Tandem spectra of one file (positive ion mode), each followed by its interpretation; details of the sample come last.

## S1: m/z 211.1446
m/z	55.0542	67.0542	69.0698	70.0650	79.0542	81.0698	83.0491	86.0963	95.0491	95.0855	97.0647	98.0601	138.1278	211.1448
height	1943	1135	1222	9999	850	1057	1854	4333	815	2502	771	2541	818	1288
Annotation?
[M+H]+ of C11H18N2O2; a weak lead is Cyclo(proline-leucine), CC(C)CC1NC(=O)C2CCCN2C1=O or something close to it. Class: Carboxylic acids and derivatives. Estimated probability 0.52. tR 6.9 min.
Chance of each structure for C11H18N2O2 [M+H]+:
  Cyclo(proline-leucine), CC(C)CC1NC(=O)C2CCCN2C1=O, p=0.52
  other, p=0.48
Peak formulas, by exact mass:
  211.1448 C11H19N2O2+ (precursor)
  138.1278 C9H16N+ (loss of C2H3NO2)
  98.0601 C5H8NO+ (loss of C6H11NO)
  97.0647 C6H9O+ (loss of C5H10N2O)
  95.0855 C7H11+ (loss of C4H8N2O2)
  95.0491 C6H7O+ (loss of C5H12N2O)
  86.0963 C5H12N+ (loss of C6H7NO2)
  83.0491 C5H7O+ (loss of C6H12N2O)
  81.0698 C6H9+ (loss of C5H10N2O2)
  79.0542 C6H7+ (loss of C5H12N2O2)
  70.0650 C4H8N+ (loss of C7H11NO2)
  69.0698 C5H9+ (loss of C6H10N2O2)
  67.0542 C5H7+ (loss of C6H12N2O2)
  55.0542 C4H7+ (loss of C7H12N2O2)

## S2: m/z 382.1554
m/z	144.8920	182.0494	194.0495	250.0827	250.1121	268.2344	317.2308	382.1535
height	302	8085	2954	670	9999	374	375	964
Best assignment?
[M+H]+ of C16H23N5O4S, probably CSc1nc(NCC=C(C)C)c2ncn(C3OC(CO)C(O)C3O)c2n1. Class: Purine nucleosides. Estimated probability 0.77. tR 7.0 min.
Chance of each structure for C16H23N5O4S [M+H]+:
  CSc1nc(NCC=C(C)C)c2ncn(C3OC(CO)C(O)C3O)c2n1, p=0.77
  other, p=0.23
Peak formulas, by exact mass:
  382.1535 C16H24N5O4S+ (precursor)
  250.1121 C11H16N5S+ from *n1cnc2c(NCC=C(C)C)nc(SC)nc21
  250.0827 C11H12N3O4+ (loss of C5H12N2S)
  194.0495 C7H8N5S+ (loss of C9H16O4)
  182.0494 C6H8N5S+

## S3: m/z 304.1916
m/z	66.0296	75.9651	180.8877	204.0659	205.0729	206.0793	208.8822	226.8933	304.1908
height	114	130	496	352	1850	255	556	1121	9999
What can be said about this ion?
Ion formula probably C18H26NO3+. tR 7.4 min.

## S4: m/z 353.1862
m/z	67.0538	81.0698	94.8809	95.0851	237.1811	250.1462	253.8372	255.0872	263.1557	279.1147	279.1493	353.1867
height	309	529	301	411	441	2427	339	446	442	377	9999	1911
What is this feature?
Likely formula C21H24N2O3 ([M+H]+, ion C21H25N2O3+). Estimated probability 0.73. tR 7.5 min.
Chance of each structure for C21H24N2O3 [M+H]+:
  CCC12CCCn3ccc(c31)-c1ccccc1N(CC(=O)O)C(=O)CC2, p=0.11
  CCOC(=O)C(Cc1ccccc1)Nc1nc2ccc(C(C)C)cc2o1, p=0.04
  CCOC(=O)C(Cc1ccccc1)Nc1nc2cc(C(C)C)ccc2o1, p=0.03
  other, p=0.82
Peak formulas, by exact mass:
  353.1867 C21H25N2O3+ (precursor)
  279.1493 C18H19N2O+ (loss of C3H6O2)
  250.1462 C17H18N2+•
  95.0851 C7H11+
  81.0698 C6H9+

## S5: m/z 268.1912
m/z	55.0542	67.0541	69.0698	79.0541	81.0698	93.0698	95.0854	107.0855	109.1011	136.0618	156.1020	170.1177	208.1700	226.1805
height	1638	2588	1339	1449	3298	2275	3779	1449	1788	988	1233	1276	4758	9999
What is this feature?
Likely formula C15H25NO3 ([M+H]+, ion C15H26NO3+). Estimated probability 0.83. tR 7.5 min.
Peak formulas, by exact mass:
  226.1805 C13H24NO2+ (loss of C2H2O)
  208.1700 C13H22NO+ (loss of C2H4O2)
  170.1177 C9H16NO2+ (loss of C6H10O)
  156.1020 C8H14NO2+ (loss of C7H12O)
  109.1011 C8H13+ (loss of C7H13NO3)
  107.0855 C8H11+ (loss of C7H15NO3)
  95.0854 C7H11+ (loss of C8H15NO3)
  93.0698 C7H9+ (loss of C8H17NO3)
  81.0698 C6H9+ (loss of C9H17NO3)
  79.0541 C6H7+ (loss of C9H19NO3)
  69.0698 C5H9+ (loss of C10H17NO3)
  67.0541 C5H7+
  55.0542 C4H7+

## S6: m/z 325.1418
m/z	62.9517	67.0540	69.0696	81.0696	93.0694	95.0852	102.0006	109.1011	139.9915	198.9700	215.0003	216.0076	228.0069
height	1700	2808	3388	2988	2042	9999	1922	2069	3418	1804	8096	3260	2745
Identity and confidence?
Small ions: 109.1011 C8H13+, 95.0852 C7H11+, 93.0694 C7H9+, 81.0696 C6H9+, 69.0696 C5H9+, 67.0540 C5H7+. tR 6.7 min.

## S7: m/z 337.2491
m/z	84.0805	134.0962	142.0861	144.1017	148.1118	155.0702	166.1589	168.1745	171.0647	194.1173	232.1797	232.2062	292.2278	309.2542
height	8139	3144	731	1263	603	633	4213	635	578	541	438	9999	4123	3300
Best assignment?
Likely formula C19H32N2O3 ([M+H]+, ion C19H33N2O3+). Estimated probability 0.84. tR 7.3 min.
Peak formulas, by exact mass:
  309.2542 C18H33N2O2+ (loss of CO)
  292.2278 C18H30NO2+ (loss of CH3NO)
  232.2062 C16H26N+ (loss of C3H7NO3)
  194.1173 C11H16NO2+ (loss of C8H17NO)
  168.1745 C11H22N+ (loss of C8H11NO3)
  166.1589 C11H20N+ (loss of C8H13NO3)
  155.0702 C8H11O3+ (loss of C11H22N2)
  148.1118 C10H14N+ (loss of C9H19NO3)
  144.1017 C7H14NO2+ (loss of C12H19NO)
  142.0861 C7H12NO2+ (loss of C12H21NO)
  134.0962 C9H12N+
  84.0805 C5H10N+

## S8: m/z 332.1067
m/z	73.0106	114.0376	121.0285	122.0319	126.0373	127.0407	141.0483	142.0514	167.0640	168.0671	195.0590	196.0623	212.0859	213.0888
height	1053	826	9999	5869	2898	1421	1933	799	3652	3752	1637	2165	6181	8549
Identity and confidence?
Ion formula probably C16H18N3O3S+. Estimated probability 0.54. tR 7.4 min.
Peak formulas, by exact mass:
  213.0888 C12H11N3O+•
  212.0859 C9H14N3OS+ (loss of C7H4O2)
  196.0623 C12H8N2O+•
  195.0590 C9H11N2OS+ (loss of C7H7NO2)
  168.0671 C11H8N2+•
  167.0640 C8H11N2S+ (loss of C8H7NO3)
  141.0483 C6H9N2S+ (loss of C10H9NO3)
  126.0373 C6H8NS+
  121.0285 C7H5O2+
  114.0376 C5H8NS+
  73.0106 C3H5S+

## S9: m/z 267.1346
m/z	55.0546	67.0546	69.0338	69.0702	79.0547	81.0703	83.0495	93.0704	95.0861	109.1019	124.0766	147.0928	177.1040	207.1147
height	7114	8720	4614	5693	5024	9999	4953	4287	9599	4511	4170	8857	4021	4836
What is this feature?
Small ions: 95.0861 C7H11+, 93.0704 C7H9+, 83.0495 C5H7O+, 81.0703 C6H9+, 79.0547 C6H7+, 69.0702 C5H9+, 69.0338 C4H5O+, 67.0546 C5H7+, 55.0546 C4H7+. tR 7.2 min.

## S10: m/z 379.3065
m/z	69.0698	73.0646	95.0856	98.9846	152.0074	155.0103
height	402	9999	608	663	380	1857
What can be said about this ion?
Small ions: 95.0856 C7H11+, 73.0646 C4H9O+. Candidate ion formulas, none certain: C20H43O6+, score 0.16. tR 7.0 min.

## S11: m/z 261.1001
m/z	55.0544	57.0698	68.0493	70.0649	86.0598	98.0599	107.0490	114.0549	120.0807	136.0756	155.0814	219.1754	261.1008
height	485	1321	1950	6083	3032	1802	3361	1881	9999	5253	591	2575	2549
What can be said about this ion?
Likely formula C15H14N2O ([M+Na]+, ion C15H14N2NaO+). Another ion of the same compound would help confirm this. Estimated probability 0.89. tR 7.4 min.
Peak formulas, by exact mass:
  261.1008 C15H14N2NaO+ (precursor)
  136.0756 C8H10NO+ (loss of C7H4NNa)
  120.0807 C8H10N+ (loss of C7H4NNaO)
  107.0490 C7H7O+ (loss of C8H7N2Na)
  98.0599 C5H8NO+ (loss of C10H6NNa)
  86.0598 C4H8NO+ (loss of C11H6NNa)
  70.0649 C4H8N+ (loss of C11H6NNaO)
  68.0493 C4H6N+ (loss of C11H8NNaO)
  57.0698 C4H9+
  55.0544 C4H7+

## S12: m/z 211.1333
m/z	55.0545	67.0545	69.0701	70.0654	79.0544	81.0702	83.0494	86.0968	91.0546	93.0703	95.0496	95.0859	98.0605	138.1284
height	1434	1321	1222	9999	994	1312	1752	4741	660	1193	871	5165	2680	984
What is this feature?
Small ions: 95.0859 C7H11+, 95.0496 C6H7O+, 93.0703 C7H9+, 91.0546 C7H7+, 86.0968 C5H12N+, 83.0494 C5H7O+, 81.0702 C6H9+, 79.0544 C6H7+, 69.0701 C5H9+, 67.0545 C5H7+, 55.0545 C4H7+. Commonly read as 86.0968 (leucine or isoleucine immonium), though other structures fit. tR 7.1 min.

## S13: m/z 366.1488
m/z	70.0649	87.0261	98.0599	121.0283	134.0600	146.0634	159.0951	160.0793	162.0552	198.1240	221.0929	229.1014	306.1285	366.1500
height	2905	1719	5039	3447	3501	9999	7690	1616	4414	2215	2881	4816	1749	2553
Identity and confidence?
Likely formula C17H23N3O4S ([M+H]+, ion C17H24N3O4S+). Estimated probability 0.84. tR 6.8 min.
Chance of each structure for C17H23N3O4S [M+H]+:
  CSCCC(NC(=O)N1CC2CC(C1)c1cccc(=O)n1C2)C(=O)O, p=0.08
  Cc1cccc2oc(CNC(=O)CCN(C)C3CCS(=O)(=O)C3)nc12, p=0.07
  other, p=0.85
Peak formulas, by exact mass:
  366.1500 C17H24N3O4S+ (precursor)
  198.1240 C9H16N3O2+ (loss of C8H8O2S)
  162.0552 C9H8NO2+
  160.0793 C7H14NOS+
  159.0951 C7H15N2S+
  146.0634 C6H12NOS+
  134.0600 C8H8NO+
  121.0283 C7H5O2+
  98.0599 C5H8NO+
  87.0261 C4H7S+
  70.0649 C4H8N+

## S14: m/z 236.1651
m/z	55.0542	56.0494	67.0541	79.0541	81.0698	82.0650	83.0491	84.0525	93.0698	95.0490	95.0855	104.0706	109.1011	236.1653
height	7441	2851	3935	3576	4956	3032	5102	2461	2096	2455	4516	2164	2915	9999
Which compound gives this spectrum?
Ion formula probably C14H22NO2+. This scan alone may not settle the call. Estimated probability 0.83. tR 7.3 min.
Peak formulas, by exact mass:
  236.1653 C14H22NO2+ (precursor)
  109.1011 C8H13+ (loss of C6H9NO2)
  104.0706 C4H10NO2+ (loss of C10H12)
  95.0855 C7H11+ (loss of C7H11NO2)
  95.0490 C6H7O+ (loss of C8H15NO)
  93.0698 C7H9+ (loss of C7H13NO2)
  83.0491 C5H7O+ (loss of C9H15NO)
  82.0650 C5H8N+ (loss of C9H14O2)
  81.0698 C6H9+ (loss of C8H13NO2)
  79.0541 C6H7+ (loss of C8H15NO2)
  67.0541 C5H7+ (loss of C9H15NO2)
  56.0494 C3H6N+ (loss of C11H16O2)
  55.0542 C4H7+ (loss of C10H15NO2)

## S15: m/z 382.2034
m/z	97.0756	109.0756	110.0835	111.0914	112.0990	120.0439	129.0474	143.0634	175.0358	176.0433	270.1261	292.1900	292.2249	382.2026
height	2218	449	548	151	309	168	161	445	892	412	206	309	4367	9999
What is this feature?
Small ions: 109.0756 C6H9N2+, 97.0756 C5H9N2+. tR 6.8 min.

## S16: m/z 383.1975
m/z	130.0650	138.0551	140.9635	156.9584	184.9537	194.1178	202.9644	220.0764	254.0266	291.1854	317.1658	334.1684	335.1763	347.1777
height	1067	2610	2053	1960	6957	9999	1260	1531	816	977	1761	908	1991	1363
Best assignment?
Likely formula C22H26N2O4 ([M+H]+, ion C22H27N2O4+). Estimated probability 0.80. tR 7.2 min.
Peak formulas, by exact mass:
  335.1763 C21H23N2O2+ (loss of CH4O2)
  317.1658 C21H21N2O+ (loss of CH6O3)
  291.1854 C20H23N2+ (loss of C2H4O4)
  220.0764 C15H10NO+ (loss of C7H17NO3)
  194.1178 C11H16NO2+ (loss of C11H11NO2)
  138.0551 C7H8NO2+
  130.0650 C9H8N+

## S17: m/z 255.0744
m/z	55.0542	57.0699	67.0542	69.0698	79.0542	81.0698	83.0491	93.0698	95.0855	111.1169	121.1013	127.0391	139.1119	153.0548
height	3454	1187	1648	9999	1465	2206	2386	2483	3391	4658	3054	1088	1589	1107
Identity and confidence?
[M+Na]+ of C12H12N2O3; best candidate, uncertain: nalidixic acid, CCn1cc(C(=O)O)c(=O)c2ccc(C)nc21. Another ion of the same compound would help confirm this. Estimated probability 0.68. tR 6.8 min.
Peak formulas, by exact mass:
  153.0548 C8H9O3+ (loss of C4H3N2Na)
  127.0391 C6H7O3+ (loss of C6H5N2Na)
  93.0698 C7H9+ (loss of C5H3N2NaO3)
  83.0491 C5H7O+ (loss of C7H5N2NaO2)
  81.0698 C6H9+ (loss of C6H3N2NaO3)
  79.0542 C6H7+ (loss of C6H5N2NaO3)
  69.0698 C5H9+ (loss of C7H3N2NaO3)
  67.0542 C5H7+ (loss of C7H5N2NaO3)
  57.0699 C4H9+ (loss of C8H3N2NaO3)
  55.0542 C4H7+

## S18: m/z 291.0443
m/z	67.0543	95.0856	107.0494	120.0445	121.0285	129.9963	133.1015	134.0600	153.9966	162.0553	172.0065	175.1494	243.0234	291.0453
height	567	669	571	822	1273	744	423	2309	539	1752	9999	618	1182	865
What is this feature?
Small ions: 107.0494 C7H7O+, 67.0543 C5H7+. Candidate ion formulas, none certain: C13H11N2O4S+, score 0.31. tR 7.4 min.

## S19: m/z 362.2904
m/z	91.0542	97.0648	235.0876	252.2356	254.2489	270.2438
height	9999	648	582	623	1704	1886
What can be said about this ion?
Small ions: 97.0648 C6H9O+, 91.0542 C7H7+. Commonly read as 91.0542 (benzyl or tropylium), though other structures fit. Candidate ion formulas, none certain: C19H40NO5+, score 0.25. tR 6.7 min.

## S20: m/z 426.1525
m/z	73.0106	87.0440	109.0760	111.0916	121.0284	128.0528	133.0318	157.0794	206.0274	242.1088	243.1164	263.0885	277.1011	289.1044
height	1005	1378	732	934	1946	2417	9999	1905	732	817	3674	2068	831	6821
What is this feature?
Likely formula C19H27N3O4S2 ([M+H]+, ion C19H28N3O4S2+). Estimated probability 0.75. tR 7.2 min.
Peak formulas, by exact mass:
  289.1044 C12H21N2O2S2+ (loss of C7H7NO2)
  277.1011 C14H17N2O2S+ (loss of C5H11NO2S)
  243.1164 C11H19N2O2S+ (loss of C8H9NO2S)
  206.0274 C10H8NO2S+
  157.0794 C7H13N2S+
  133.0318 C5H9O2S+
  128.0528 C6H10NS+
  121.0284 C7H5O2+
  111.0916 C6H11N2+
  109.0760 C6H9N2+
  87.0440 C4H7O2+
  73.0106 C3H5S+

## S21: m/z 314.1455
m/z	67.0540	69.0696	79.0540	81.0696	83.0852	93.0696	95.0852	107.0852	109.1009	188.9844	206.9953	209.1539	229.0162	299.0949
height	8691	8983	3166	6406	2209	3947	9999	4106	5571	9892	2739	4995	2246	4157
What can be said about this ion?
Small ions: 109.1009 C8H13+, 107.0852 C8H11+, 95.0852 C7H11+, 93.0696 C7H9+, 83.0852 C6H11+, 81.0696 C6H9+, 79.0540 C6H7+, 69.0696 C5H9+, 67.0540 C5H7+. tR 7.5 min.

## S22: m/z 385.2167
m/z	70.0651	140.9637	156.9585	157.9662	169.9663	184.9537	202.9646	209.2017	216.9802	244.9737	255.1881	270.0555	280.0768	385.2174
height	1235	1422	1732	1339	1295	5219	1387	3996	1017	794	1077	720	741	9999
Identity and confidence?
Small ions: 70.0651 C4H8N+. Commonly read as 70.0651 (proline immonium), though other structures fit. tR 7.4 min.

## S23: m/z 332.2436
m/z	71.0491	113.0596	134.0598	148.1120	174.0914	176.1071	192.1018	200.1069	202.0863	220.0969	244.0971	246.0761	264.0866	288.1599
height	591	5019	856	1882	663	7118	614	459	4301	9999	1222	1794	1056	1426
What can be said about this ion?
Ion formula probably C17H34NO5+. Another ion of the same compound would help confirm this. Some main peaks are unassigned, so the spectrum may be mixed. tR 7.1 min.

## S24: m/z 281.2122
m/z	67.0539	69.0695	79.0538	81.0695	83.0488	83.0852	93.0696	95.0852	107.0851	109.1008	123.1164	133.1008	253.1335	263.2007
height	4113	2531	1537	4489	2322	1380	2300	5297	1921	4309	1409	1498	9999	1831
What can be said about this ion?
Composition C17H29O3+; not identified further. Estimated probability 1.00. tR 6.7 min.
Peak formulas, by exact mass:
  263.2007 C17H27O2+ (loss of H2O)
  133.1008 C10H13+ (loss of C7H16O3)
  123.1164 C9H15+ (loss of C8H14O3)
  109.1008 C8H13+ (loss of C9H16O3)
  107.0851 C8H11+ (loss of C9H18O3)
  95.0852 C7H11+ (loss of C10H18O3)
  93.0696 C7H9+ (loss of C10H20O3)
  83.0852 C6H11+ (loss of C11H18O3)
  83.0488 C5H7O+ (loss of C12H22O2)
  81.0695 C6H9+
  79.0538 C6H7+
  69.0695 C5H9+
  67.0539 C5H7+

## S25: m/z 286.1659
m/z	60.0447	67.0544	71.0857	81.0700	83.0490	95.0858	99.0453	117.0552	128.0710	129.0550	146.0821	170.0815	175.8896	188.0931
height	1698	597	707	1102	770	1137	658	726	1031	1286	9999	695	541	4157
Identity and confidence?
Small ions: 170.0815 C8H12NO3+, 129.0550 C6H9O3+, 128.0710 C6H10NO2+, 117.0552 C5H9O3+, 95.0858 C7H11+, 83.0490 C5H7O+, 81.0700 C6H9+, 71.0857 C5H11+, 67.0544 C5H7+, 60.0447 C2H6NO+. tR 6.9 min.

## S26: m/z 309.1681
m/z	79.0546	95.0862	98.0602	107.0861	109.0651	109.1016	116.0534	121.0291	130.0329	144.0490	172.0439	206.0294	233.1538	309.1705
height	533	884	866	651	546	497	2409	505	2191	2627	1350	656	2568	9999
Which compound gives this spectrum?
Small ions: 109.1016 C8H13+, 109.0651 C7H9O+, 98.0602 C5H8NO+, 79.0546 C6H7+. tR 7.1 min.

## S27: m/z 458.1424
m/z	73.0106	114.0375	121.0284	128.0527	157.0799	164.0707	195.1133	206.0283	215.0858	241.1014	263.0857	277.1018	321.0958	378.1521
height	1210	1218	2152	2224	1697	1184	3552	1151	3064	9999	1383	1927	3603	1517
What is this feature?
No annotation. tR 6.8 min.

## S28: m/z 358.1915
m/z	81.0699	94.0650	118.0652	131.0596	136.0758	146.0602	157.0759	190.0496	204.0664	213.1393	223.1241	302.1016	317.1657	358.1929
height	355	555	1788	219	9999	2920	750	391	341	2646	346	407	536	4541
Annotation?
Small ions: 157.0759 C10H9N2+, 136.0758 C8H10NO+, 118.0652 C8H8N+, 94.0650 C6H8N+. Commonly read as 136.0758 (tyrosine immonium), though other structures fit. Candidate ion formulas, none certain: C23H24N3O+, score 0.44; C15H28N5O3S+, score 0.10. tR 7.2 min.

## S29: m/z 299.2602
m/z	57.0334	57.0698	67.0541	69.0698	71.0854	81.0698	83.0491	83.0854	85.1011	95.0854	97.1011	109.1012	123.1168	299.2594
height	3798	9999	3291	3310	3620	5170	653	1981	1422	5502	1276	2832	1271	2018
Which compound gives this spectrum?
Probably MG 15:0, C18H36O4, as [M+H-H2O]+. Estimated probability 0.80. tR 7.5 min.
Peak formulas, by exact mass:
  299.2594 C18H35O3+ (precursor)
  123.1168 C9H15+ (loss of C9H20O3)
  109.1012 C8H13+ (loss of C10H22O3)
  97.1011 C7H13+
  95.0854 C7H11+
  85.1011 C6H13+
  83.0854 C6H11+
  83.0491 C5H7O+
  81.0698 C6H9+
  71.0854 C5H11+
  69.0698 C5H9+
  67.0541 C5H7+
  57.0698 C4H9+
  57.0334 C3H5O+

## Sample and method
Organism: Streptomyces coelicolor
MS platform: Orbitrap ID-X
Study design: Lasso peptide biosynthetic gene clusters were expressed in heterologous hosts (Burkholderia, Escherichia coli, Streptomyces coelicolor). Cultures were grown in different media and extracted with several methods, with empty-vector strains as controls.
Method: Orbitrap ID-X LC-MS/MS
Extract: ethyl acetate
Project: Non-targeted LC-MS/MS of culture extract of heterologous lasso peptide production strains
